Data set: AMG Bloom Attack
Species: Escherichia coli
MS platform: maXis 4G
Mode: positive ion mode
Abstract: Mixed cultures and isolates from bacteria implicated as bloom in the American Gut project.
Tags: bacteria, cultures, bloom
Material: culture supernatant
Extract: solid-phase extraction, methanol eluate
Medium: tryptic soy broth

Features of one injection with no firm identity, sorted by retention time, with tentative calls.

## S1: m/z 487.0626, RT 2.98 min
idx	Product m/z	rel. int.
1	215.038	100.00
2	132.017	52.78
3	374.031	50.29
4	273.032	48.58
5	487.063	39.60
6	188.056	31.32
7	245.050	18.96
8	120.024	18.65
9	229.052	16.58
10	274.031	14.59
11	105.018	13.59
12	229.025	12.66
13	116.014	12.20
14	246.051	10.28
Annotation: Fragments with one fitting formula: 105.018 C3H5O4+. Ranked ion formulas (unconfirmed): C21H15N2O12+, score 0.12.

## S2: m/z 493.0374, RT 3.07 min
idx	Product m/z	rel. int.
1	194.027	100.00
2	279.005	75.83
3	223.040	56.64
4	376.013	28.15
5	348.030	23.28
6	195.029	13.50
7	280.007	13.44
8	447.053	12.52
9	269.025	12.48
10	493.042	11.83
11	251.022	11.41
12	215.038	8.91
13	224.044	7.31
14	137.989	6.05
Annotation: Ranked ion formulas (unconfirmed): C16H17N2O14S+, score 0.09.

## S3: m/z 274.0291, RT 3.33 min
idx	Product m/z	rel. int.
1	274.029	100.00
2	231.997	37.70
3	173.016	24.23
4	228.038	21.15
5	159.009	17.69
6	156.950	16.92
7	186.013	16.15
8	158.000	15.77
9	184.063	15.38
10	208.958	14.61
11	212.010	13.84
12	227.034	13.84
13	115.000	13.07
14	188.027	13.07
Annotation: Precursor loses C3H2O3 to 188.027.

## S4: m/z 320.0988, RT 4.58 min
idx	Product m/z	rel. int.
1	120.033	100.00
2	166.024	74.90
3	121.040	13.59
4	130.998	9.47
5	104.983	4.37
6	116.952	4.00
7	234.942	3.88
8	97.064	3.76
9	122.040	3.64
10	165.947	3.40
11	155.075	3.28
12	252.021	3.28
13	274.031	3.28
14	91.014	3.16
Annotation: Unknown.

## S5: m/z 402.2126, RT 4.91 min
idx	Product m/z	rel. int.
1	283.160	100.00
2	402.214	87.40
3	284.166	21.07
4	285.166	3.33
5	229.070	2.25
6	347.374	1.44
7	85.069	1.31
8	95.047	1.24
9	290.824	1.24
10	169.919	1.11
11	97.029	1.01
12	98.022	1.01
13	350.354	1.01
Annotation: Ranked ion formulas (unconfirmed): C19H32NO8+, score 0.49.

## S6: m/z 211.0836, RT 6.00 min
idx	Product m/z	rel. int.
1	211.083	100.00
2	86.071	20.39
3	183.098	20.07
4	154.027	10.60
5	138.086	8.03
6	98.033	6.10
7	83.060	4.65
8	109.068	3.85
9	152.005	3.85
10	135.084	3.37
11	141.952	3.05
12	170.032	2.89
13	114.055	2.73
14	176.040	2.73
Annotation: Fragments with one fitting formula: 114.055 C5H8NO2+.
